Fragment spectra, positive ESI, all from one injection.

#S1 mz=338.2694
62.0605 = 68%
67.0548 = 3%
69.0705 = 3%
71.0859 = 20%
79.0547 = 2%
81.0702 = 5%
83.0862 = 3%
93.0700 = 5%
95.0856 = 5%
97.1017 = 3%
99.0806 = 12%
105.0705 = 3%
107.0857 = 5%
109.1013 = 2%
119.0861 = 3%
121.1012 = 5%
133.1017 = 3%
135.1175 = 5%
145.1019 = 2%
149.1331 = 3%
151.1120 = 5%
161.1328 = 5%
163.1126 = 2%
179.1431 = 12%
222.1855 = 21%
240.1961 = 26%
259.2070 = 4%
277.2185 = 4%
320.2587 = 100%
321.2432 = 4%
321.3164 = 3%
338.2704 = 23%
Likely the lipid NAE 18:3;O (C20H35NO3, [M+H]+). Estimated probability 0.81. Retention 629 s.
Peak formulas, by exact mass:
62.0605 C2H8NO+
71.0859 C5H11+
81.0702 C6H9+
93.0700 C7H9+
95.0856 C7H11+
99.0806 C6H11O+
107.0857 C8H11+
121.1012 C9H13+
135.1175 C10H15+
151.1120 C10H15O+ (C10H21NO2 lost)
161.1328 C12H17+ (C8H19NO3 lost)
179.1431 C12H19O+ (C8H17NO2 lost)
222.1855 C14H24NO+ (C6H12O2 lost)
240.1961 C14H26NO2+ (C6H10O lost)
320.2587 C20H34NO2+ (H2O lost)
338.2704 C20H36NO3+ precursor

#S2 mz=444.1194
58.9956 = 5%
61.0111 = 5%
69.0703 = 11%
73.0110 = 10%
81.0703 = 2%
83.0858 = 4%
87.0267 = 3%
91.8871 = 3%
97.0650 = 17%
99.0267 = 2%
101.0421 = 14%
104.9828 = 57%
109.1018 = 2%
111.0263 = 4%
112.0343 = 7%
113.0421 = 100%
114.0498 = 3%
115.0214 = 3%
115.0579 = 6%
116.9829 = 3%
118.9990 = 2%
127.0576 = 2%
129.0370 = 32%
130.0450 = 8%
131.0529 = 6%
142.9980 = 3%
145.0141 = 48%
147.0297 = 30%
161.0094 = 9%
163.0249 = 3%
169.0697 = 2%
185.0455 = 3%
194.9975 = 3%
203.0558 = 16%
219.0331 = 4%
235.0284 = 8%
Fragments with one fitting formula: 97.0650 C6H9O+, 69.0703 C5H9+. Retention 635 s.

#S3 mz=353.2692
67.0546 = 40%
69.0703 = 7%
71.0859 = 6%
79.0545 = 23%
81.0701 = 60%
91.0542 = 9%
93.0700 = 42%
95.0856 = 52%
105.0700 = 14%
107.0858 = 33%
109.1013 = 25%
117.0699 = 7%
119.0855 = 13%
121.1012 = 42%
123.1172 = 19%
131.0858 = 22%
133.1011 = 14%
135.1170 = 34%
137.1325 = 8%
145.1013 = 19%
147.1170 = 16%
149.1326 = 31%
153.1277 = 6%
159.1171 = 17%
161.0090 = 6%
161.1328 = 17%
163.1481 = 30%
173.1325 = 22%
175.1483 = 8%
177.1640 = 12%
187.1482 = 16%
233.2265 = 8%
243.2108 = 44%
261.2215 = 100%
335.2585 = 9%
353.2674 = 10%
A weak lead: MG 18:3, C21H36O4, [M+H]+. Estimated probability 0.57. Retention 642 s.
Peak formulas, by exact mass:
67.0546 C5H7+
69.0703 C5H9+
71.0859 C5H11+
79.0545 C6H7+
81.0701 C6H9+
91.0542 C7H7+
93.0700 C7H9+
95.0856 C7H11+
105.0700 C8H9+
107.0858 C8H11+
109.1013 C8H13+
117.0699 C9H9+
119.0855 C9H11+
121.1012 C9H13+
123.1172 C9H15+
131.0858 C10H11+
133.1011 C10H13+
135.1170 C10H15+
137.1325 C10H17+
145.1013 C11H13+
147.1170 C11H15+
149.1326 C11H17+
153.1277 C10H17O+
159.1171 C12H15+ (C9H22O4 lost)
161.1328 C12H17+ (C9H20O4 lost)
163.1481 C12H19+ (C9H18O4 lost)
173.1325 C13H17+ (C8H20O4 lost)
175.1483 C13H19+ (C8H18O4 lost)
177.1640 C13H21+ (C8H16O4 lost)
187.1482 C14H19+ (C7H18O4 lost)
233.2265 C17H29+ (C4H8O4 lost)
243.2108 C18H27+ (C3H10O4 lost)
261.2215 C18H29O+ (C3H8O3 lost)
335.2585 C21H35O3+ (H2O lost)
353.2674 C21H37O4+ precursor

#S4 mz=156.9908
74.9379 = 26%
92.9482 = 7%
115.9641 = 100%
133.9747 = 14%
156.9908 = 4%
Reads as inorganic or metal-containing ion. Estimated probability 0.80. Retention 643 s.

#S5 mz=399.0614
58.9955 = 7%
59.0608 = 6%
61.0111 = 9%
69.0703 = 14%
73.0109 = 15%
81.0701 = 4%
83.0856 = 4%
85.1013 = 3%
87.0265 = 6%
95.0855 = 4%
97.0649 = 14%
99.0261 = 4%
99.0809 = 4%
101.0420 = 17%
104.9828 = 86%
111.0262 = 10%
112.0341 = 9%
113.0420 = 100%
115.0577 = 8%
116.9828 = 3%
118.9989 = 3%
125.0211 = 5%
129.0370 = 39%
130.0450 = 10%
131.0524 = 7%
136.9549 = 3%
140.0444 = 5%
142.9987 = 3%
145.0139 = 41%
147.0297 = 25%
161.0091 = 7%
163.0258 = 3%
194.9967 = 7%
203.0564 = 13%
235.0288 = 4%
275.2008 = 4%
Fragments with one fitting formula: 97.0649 C6H9O+, 69.0703 C5H9+, 59.0608 C2H7N2+. Retention 644 s.

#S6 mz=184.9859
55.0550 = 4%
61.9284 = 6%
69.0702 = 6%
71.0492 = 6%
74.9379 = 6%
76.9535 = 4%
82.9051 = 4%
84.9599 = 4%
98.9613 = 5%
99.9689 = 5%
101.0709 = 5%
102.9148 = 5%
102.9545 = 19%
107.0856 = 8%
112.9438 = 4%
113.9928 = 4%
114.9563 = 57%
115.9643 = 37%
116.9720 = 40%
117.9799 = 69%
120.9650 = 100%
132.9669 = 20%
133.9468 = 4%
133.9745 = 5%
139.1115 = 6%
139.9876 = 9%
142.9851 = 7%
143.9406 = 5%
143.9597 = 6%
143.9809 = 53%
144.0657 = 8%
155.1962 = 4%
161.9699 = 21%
Reads as inorganic or metal-containing ion. Estimated probability 0.80. Retention 645 s.

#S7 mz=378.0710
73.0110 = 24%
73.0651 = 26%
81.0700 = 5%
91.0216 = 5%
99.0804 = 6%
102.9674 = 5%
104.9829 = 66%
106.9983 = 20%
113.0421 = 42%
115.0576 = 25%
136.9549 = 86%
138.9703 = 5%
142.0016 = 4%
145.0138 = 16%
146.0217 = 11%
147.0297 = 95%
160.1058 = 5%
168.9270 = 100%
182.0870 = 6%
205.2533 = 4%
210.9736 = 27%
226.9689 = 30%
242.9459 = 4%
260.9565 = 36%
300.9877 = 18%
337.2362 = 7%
Fragments with one fitting formula: 99.0804 C6H11O+, 81.0700 C6H9+, 73.0651 C4H9O+. Retention 646 s.

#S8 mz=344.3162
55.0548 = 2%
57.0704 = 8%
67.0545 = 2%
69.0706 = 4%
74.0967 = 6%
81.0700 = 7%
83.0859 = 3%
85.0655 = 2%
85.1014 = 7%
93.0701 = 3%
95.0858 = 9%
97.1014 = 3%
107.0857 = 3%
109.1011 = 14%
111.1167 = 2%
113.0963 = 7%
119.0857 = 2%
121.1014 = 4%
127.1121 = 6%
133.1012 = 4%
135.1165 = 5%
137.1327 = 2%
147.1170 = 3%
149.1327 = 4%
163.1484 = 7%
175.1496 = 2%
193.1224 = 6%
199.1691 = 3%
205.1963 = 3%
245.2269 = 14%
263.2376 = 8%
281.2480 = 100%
C20H42NO3+; most likely C20H38O3 as [M+NH4]+. No structure assigned. Estimated probability 0.79. Retention 647 s.
Peak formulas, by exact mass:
57.0704 C4H9+
81.0700 C6H9+
85.1014 C6H13+
95.0858 C7H11+
109.1011 C8H13+
113.0963 C7H13O+
127.1121 C8H15O+
135.1165 C10H15+
149.1327 C11H17+ (C9H25NO3 lost)
163.1484 C12H19+ (C8H23NO3 lost)
245.2269 C18H29+ (C2H13NO3 lost)
263.2376 C18H31O+ (C2H11NO2 lost)
281.2480 C18H33O2+ (C2H9NO lost)

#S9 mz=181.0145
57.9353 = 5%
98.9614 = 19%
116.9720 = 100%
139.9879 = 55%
Reads as inorganic or metal-containing ion. Estimated probability 0.80. Retention 648 s.

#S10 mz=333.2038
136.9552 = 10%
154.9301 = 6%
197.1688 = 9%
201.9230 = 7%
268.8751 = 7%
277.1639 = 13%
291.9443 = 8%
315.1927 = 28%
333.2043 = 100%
Best ion formula, uncertain: C18H30NaO4+. Retention 649 s.

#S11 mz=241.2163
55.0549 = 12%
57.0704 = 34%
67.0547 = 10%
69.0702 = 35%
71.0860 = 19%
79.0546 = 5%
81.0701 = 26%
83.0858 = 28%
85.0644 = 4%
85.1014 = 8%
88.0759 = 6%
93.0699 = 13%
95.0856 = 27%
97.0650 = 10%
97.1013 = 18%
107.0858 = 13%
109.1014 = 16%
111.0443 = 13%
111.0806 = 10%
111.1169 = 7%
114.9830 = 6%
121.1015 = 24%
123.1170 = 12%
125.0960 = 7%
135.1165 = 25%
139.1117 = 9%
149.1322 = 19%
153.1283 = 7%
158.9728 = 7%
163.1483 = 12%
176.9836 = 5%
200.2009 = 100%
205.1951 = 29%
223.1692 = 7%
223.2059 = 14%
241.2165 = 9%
Composition C15H29O2+; not identified further. Estimated probability 1.00. Retention 652 s.
Peak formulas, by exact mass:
55.0549 C4H7+ (C11H22O2 lost)
57.0704 C4H9+ (C11H20O2 lost)
67.0547 C5H7+ (C10H22O2 lost)
69.0702 C5H9+ (C10H20O2 lost)
71.0860 C5H11+ (C10H18O2 lost)
79.0546 C6H7+ (C9H22O2 lost)
81.0701 C6H9+ (C9H20O2 lost)
83.0858 C6H11+ (C9H18O2 lost)
85.0644 C5H9O+ (C10H20O lost)
85.1014 C6H13+ (C9H16O2 lost)
93.0699 C7H9+ (C8H20O2 lost)
95.0856 C7H11+ (C8H18O2 lost)
97.0650 C6H9O+ (C9H20O lost)
97.1013 C7H13+ (C8H16O2 lost)
107.0858 C8H11+ (C7H18O2 lost)
109.1014 C8H13+ (C7H16O2 lost)
111.0806 C7H11O+ (C8H18O lost)
111.1169 C8H15+ (C7H14O2 lost)
121.1015 C9H13+ (C6H16O2 lost)
123.1170 C9H15+ (C6H14O2 lost)
125.0960 C8H13O+ (C7H16O lost)
139.1117 C9H15O+ (C6H14O lost)
153.1283 C10H17O+ (C5H12O lost)
163.1483 C12H19+ (C3H10O2 lost)
205.1951 C15H25+ (2 H2O lost)
223.2059 C15H27O+ (H2O lost)
241.2165 C15H29O2+ precursor

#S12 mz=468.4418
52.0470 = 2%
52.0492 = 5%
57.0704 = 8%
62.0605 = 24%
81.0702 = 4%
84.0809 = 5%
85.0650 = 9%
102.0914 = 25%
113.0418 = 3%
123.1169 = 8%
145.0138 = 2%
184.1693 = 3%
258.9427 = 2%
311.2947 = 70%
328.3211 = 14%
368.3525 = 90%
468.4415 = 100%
[M+H]+ of C29H57NO3; probably CCCCCCCCCCCCCCCCCC(=O)OCCN1C(C)(C)CC(O)CC1(C)C or a near isomer. Likely class: Fatty Acyls. Estimated probability 0.72. Retention 654 s.
Chance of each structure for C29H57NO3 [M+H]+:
72% CCCCCCCCCCCCCCCCCC(=O)OCCN1C(C)(C)CC(O)CC1(C)C
28% not listed
Peak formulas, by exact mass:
57.0704 C4H9+
62.0605 C2H8NO+
81.0702 C6H9+
84.0809 C5H10N+
85.0650 C5H9O+
102.0914 C5H12NO+
123.1169 C9H15+
311.2947 C20H39O2+ (C9H19NO lost)
328.3211 C20H42NO2+ (C9H16O lost)
368.3525 C23H46NO2+ (C6H12O lost)
468.4415 C29H58NO3+ precursor

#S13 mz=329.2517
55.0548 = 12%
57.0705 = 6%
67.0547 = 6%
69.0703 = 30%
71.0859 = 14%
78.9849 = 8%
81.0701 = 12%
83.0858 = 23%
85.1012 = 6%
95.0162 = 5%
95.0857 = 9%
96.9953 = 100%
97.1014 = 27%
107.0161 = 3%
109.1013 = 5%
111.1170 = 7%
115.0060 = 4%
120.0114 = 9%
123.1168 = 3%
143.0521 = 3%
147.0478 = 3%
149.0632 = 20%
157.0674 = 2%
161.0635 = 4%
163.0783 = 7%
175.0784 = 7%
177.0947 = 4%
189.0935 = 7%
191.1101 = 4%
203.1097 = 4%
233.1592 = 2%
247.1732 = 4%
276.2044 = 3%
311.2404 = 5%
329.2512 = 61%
Composition C18H34NO4+; not identified further. The selected precursor is its M+1 isotope peak. Retention 656 s.

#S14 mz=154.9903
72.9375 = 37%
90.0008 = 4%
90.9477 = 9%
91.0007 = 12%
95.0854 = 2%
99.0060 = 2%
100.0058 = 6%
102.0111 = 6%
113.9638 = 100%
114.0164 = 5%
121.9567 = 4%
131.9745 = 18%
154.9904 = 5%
Likely iron adduct ion: FeC4H7N2O+. Estimated probability 0.91. Retention 656 s.

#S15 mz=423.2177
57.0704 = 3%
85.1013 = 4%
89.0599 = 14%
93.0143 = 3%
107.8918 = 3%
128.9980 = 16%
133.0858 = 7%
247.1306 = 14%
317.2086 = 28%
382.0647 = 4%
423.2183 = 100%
Fragments with one fitting formula: 133.0858 C6H13O3+, 89.0599 C4H9O2+, 85.1013 C6H13+, 57.0704 C4H9+. Candidate ion formulas, none certain: C21H36NaO5S+ (score 0.11, explains 80%). Retention 659 s.

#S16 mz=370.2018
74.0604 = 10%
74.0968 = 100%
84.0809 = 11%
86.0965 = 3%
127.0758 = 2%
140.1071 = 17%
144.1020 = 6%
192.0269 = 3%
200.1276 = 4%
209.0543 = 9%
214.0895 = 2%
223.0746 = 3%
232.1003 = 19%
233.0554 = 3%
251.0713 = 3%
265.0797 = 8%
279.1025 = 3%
Best ion formula, uncertain: C22H28NO4+. A better scan would help confirm this. Estimated probability 0.78. Retention 660 s.
Peak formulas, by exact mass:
200.1276 C10H18NO3+ (C12H10O lost)

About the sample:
Instrument: Q Exactive
Run details: method: reverse phase C18, positive ESI, Q Exactive; extract: methanol-water 4:1; material: Onions
Project: Burger ingredients common human diet
MassIVE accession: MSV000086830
